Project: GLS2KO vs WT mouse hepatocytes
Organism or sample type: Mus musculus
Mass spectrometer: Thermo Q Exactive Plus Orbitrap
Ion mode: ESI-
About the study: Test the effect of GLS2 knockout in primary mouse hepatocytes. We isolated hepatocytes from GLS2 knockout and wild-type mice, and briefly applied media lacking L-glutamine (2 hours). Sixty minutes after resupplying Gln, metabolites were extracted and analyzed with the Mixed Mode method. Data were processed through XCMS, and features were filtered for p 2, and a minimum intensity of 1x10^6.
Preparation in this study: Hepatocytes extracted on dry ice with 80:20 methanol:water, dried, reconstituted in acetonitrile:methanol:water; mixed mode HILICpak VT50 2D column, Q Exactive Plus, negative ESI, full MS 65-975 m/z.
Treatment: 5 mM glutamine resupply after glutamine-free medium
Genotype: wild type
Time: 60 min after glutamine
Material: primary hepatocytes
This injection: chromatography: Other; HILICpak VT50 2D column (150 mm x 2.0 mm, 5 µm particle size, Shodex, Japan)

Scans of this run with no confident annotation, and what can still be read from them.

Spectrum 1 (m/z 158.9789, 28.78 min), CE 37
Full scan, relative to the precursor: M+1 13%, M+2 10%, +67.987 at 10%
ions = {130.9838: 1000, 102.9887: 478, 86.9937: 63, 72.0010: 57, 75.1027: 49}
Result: Likely magnesium adduct ion: MgC3H3O6-.

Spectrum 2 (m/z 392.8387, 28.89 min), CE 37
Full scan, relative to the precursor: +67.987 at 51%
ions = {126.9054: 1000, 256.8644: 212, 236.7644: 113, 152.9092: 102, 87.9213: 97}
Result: Reads as inorganic or metal-containing ion.

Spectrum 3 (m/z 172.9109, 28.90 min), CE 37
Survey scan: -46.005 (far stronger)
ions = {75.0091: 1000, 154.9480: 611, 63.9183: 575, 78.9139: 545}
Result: Reads as inorganic or metal-containing ion.

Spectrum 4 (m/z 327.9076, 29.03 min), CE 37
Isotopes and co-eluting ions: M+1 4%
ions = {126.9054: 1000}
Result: Reads as inorganic or metal-containing ion.

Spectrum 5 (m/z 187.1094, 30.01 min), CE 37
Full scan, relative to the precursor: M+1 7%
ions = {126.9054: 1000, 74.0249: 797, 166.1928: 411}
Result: Ion C8H15N2O3-, likely [M-H]- of C8H16N2O3; structure open.

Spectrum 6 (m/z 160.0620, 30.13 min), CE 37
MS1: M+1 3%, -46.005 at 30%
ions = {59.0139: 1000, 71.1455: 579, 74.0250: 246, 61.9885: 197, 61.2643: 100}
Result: Composition C6H10NO4-; not identified further.
Fragment ions: 59.0139: C2H3O2- (loss of C4H7NO2) | 74.0250: C2H4NO2- (loss of C4H6O2)

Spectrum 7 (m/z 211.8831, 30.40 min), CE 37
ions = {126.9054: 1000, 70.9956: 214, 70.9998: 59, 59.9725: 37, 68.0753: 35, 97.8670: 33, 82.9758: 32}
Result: Reads as inorganic or metal-containing ion.

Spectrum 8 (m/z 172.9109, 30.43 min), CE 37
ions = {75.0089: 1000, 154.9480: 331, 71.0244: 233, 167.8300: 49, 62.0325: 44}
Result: Formula: undetermined. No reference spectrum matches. The spectrum may be mixed.

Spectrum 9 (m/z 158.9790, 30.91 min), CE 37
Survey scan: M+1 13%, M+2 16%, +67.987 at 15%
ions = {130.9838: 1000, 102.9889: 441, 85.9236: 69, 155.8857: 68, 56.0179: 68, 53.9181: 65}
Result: Reads as inorganic or metal-containing ion.

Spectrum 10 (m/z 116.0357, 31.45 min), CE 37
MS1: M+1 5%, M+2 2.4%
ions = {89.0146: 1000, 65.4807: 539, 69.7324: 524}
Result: Composition C4H6NO3-; not identified further. A better scan would help confirm this. Some main peaks are unassigned, so the spectrum may be mixed.

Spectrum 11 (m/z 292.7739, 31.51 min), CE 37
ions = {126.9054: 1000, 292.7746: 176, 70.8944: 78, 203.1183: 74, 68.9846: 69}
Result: Reads as inorganic or metal-containing ion.

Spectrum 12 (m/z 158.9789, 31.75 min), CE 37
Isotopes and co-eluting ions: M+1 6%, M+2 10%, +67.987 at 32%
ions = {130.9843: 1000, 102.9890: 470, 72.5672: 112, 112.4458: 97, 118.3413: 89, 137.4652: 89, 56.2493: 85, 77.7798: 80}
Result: Likely magnesium adduct ion: MgC3H3O6-.

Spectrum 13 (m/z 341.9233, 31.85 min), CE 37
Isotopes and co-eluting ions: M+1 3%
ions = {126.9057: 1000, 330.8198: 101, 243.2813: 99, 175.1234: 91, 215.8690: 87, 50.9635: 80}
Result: Reads as inorganic or metal-containing ion.

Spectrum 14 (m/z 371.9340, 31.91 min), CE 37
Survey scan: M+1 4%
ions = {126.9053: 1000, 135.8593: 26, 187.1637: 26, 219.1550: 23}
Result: Reads as inorganic or metal-containing ion.

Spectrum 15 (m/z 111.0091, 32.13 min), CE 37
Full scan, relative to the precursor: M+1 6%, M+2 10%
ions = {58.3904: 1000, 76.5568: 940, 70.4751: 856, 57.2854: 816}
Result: Composition C5H3O3-; not identified further. A better scan would help confirm this. Some main peaks are unassigned, so the spectrum may be mixed.

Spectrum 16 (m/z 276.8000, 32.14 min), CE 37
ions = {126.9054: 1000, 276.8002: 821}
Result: Reads as inorganic or metal-containing ion.

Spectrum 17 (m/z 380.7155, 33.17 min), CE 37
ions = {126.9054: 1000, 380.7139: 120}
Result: Reads as inorganic or metal-containing ion.

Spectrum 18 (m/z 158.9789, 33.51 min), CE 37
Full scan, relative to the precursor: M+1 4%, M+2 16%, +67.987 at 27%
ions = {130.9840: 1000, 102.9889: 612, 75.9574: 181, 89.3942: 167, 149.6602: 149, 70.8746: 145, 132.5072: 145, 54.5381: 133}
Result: Likely magnesium adduct ion: MgC3H3O6-. A better scan would help confirm this.

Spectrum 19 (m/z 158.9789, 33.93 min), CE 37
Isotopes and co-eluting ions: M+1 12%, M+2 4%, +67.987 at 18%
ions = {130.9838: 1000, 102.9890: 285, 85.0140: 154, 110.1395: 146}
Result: Likely magnesium adduct ion: MgC3H3O6-. A better scan would help confirm this.

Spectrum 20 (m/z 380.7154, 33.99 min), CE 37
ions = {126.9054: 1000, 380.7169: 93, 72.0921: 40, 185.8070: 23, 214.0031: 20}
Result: Reads as inorganic or metal-containing ion.

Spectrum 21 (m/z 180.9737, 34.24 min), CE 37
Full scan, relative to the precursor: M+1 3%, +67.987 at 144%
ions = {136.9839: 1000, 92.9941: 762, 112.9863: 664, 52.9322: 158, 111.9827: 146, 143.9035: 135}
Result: Reads as inorganic or metal-containing ion.

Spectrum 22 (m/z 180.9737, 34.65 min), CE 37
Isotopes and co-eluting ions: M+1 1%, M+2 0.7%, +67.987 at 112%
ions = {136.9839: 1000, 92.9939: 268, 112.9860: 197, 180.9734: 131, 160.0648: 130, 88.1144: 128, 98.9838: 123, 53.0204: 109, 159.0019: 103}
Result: Ion C3HF3NaO4-, likely [M-H+HCOONa]- of C2HF3O2; structure open. Another ion of the same compound would help confirm this.
Fragment ions: 112.9860: C2F3O2- (loss of CHNaO2) | 136.9839: C2HF3NaO2- (loss of CO2) | 180.9734: C3HF3NaO4- (precursor)

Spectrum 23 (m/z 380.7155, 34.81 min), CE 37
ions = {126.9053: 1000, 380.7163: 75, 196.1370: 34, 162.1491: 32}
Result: Reads as inorganic or metal-containing ion. A better scan would help confirm this.

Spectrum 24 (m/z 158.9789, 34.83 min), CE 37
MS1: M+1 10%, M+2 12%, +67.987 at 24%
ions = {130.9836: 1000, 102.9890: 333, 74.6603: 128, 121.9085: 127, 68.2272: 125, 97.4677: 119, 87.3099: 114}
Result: Likely magnesium adduct ion: MgC3H3O6-. A better scan would help confirm this.

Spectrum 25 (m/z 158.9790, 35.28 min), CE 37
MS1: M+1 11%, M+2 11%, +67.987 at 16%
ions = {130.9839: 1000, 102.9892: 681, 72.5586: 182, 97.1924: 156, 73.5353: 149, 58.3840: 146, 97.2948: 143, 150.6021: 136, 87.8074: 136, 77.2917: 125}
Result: Likely magnesium adduct ion: MgC3H3O6-. A better scan would help confirm this.
